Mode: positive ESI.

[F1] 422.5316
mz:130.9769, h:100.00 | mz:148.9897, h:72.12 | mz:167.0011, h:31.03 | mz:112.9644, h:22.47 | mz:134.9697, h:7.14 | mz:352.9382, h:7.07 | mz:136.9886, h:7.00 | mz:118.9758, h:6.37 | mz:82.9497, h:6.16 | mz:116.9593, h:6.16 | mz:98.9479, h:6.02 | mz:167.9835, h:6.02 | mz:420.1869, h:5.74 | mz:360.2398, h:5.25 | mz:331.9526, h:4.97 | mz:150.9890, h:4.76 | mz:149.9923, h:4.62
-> Likely inorganic or metal-containing ion. (p = 0.80). RT = 5.1 min

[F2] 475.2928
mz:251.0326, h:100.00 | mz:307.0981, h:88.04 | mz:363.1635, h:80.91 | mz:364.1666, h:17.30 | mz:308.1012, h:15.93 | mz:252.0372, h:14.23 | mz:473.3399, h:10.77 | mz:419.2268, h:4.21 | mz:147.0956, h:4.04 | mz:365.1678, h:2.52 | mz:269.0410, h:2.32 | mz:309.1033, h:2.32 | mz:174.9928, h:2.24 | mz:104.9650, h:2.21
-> Best ion formula, uncertain: C26H35N8O+. This ion alone may not settle the call. Much of the strong signal is not assigned to this ion. RT = 5.6 min

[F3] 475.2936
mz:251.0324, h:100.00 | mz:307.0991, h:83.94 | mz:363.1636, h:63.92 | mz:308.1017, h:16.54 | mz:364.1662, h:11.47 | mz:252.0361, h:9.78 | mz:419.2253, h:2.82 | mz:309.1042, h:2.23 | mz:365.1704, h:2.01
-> Best ion formula, uncertain: C26H35N8O+. This ion alone may not settle the call. Much of the strong signal is not assigned to this ion. RT = 5.6 min

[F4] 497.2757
mz:497.2737, h:100.00, assignment:precursor | mz:441.2122, h:39.14, assignment:C22H26N8NaO+ (loss of C4H8) | mz:442.2156, h:7.45 | mz:385.1450, h:3.68
-> Best ion formula, uncertain: C26H34N8NaO+. This scan alone may not settle the call. (p = 0.78). RT = 5.6 min

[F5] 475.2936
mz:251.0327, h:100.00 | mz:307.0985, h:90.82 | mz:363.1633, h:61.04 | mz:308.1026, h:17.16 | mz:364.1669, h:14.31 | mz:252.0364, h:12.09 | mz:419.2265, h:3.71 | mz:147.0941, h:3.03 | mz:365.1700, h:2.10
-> Best ion formula, uncertain: C26H35N8O+. This ion alone may not settle the call. Much of the strong signal is not assigned to this ion. RT = 5.7 min

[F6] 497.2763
mz:497.2752, h:100.00, assignment:precursor | mz:441.2122, h:28.76, assignment:C22H26N8NaO+ (loss of C4H8) | mz:442.2165, h:7.60 | mz:385.1483, h:2.97, assignment:C18H18N8NaO+ | mz:443.2178, h:1.79 | mz:309.1137, h:1.11 | mz:177.0305, h:0.86
-> Best ion formula, uncertain: C26H34N8NaO+. This scan alone may not settle the call. (p = 0.78). RT = 5.7 min

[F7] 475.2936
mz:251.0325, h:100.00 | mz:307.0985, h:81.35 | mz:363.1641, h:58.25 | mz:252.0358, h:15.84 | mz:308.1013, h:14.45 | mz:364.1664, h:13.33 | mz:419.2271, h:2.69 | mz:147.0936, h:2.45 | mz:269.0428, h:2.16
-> Best ion formula, uncertain: C26H35N8O+. This ion alone may not settle the call. Much of the strong signal is not assigned to this ion. RT = 5.7 min

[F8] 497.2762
mz:497.2758, h:100.00, assignment:precursor | mz:441.2122, h:32.35, assignment:C22H26N8NaO+ (loss of C4H8) | mz:442.2156, h:8.54 | mz:385.1479, h:4.35
-> Best ion formula, uncertain: C26H34N8NaO+. This scan alone may not settle the call. (p = 0.78). RT = 5.7 min

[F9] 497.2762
mz:497.2751, h:100.00, assignment:precursor | mz:441.2111, h:35.89, assignment:C22H26N8NaO+ (loss of C4H8) | mz:442.2164, h:11.53 | mz:385.1448, h:2.63
-> Best ion formula, uncertain: C26H34N8NaO+. This scan alone may not settle the call. (p = 0.78). RT = 5.7 min

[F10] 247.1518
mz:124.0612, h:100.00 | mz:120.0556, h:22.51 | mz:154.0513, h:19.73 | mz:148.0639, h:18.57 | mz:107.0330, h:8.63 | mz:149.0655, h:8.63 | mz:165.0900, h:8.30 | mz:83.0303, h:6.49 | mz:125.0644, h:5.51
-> Not annotated. RT = 5.8 min

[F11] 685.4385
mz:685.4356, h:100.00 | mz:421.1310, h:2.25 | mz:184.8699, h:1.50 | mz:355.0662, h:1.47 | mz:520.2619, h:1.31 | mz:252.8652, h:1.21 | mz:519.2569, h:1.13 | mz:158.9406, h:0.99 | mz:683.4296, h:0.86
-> Composition C42H63NaO4P+; not identified further. This ion alone may not settle the call. RT = 6.9 min

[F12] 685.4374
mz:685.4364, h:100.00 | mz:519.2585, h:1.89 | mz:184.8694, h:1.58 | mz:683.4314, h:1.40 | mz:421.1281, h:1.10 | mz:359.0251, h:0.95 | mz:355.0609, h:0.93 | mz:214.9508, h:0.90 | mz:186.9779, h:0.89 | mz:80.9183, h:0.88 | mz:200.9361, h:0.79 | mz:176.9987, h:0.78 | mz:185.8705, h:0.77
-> Composition C42H63NaO4P+; not identified further. This ion alone may not settle the call. RT = 6.9 min

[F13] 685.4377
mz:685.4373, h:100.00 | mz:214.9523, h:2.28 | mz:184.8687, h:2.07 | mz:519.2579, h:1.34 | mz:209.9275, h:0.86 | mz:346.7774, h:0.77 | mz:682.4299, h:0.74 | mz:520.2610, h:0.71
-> Composition C42H63NaO4P+; not identified further. This ion alone may not settle the call. RT = 6.9 min

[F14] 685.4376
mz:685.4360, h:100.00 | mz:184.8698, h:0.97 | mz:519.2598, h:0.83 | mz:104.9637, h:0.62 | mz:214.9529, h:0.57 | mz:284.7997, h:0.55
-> Composition C42H63NaO4P+; not identified further. This ion alone may not settle the call. RT = 7.4 min

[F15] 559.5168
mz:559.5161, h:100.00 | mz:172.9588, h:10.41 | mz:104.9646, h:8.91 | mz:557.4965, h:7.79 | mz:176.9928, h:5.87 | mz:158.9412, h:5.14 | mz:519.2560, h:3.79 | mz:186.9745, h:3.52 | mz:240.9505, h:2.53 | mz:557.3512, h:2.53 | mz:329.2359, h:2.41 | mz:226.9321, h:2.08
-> Likely inorganic or metal-containing ion. (p = 0.80). RT = 8.0 min

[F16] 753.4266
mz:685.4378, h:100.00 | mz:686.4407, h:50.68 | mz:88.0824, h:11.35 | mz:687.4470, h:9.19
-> Formula candidates: C40H67O9P2+, score 0.09. RT = 8.3 min

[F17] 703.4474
mz:551.3260, h:100.00, assignment:C32H49NaO4P+ | mz:495.2631, h:89.21, assignment:C28H41NaO4P+ | mz:607.3896, h:84.23 | mz:663.4551, h:42.31, assignment:C42H64O4P+ (loss of HNaO) | mz:439.2029, h:18.55, assignment:C26H32O4P+ | mz:496.2686, h:12.49 | mz:240.9508, h:8.11 | mz:172.9585, h:7.82 | mz:519.2510, h:7.70 | mz:701.4043, h:7.23 | mz:383.1365, h:7.18 | mz:552.3278, h:6.95 | mz:254.9720, h:6.36 | mz:104.9636, h:6.12 | mz:226.9396, h:5.89 | mz:158.9431, h:5.43 | mz:186.9743, h:5.37 | mz:701.4514, h:5.02 | mz:64.9429, h:4.73 | mz:379.0312, h:4.61 | mz:701.6265, h:4.49 | mz:175.0090, h:4.20 | mz:134.9799, h:3.97
-> Best ion formula, uncertain: C42H65NaO5P+. (p = 0.87). RT = 8.5 min

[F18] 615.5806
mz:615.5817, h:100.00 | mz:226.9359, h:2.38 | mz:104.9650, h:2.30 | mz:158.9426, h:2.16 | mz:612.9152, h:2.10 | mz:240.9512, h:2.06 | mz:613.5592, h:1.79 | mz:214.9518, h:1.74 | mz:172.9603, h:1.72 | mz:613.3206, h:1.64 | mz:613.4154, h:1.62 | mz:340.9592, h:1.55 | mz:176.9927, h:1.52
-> Likely inorganic or metal-containing ion. (p = 0.65). RT = 8.9 min

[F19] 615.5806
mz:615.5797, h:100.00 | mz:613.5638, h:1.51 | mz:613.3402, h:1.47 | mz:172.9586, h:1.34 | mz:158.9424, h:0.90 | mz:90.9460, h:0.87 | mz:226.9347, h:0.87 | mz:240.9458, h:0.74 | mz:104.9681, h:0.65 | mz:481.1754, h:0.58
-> Likely inorganic or metal-containing ion. (p = 0.80). RT = 9.0 min

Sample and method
Species named by the depositors: Skin microbe isolates
Acquired on: impact HD
Preparation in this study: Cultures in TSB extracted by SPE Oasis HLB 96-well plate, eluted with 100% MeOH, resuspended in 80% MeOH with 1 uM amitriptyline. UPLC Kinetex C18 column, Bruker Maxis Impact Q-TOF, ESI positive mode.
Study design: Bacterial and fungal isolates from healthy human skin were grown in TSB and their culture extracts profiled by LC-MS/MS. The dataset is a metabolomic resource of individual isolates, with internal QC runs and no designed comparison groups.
Medium: TSB
Extract: SPE HLB, 100% MeOH elution
Setting: human skin isolate
Material: culture extract of skin isolate
Study: Human Skin Microbiome Isolates
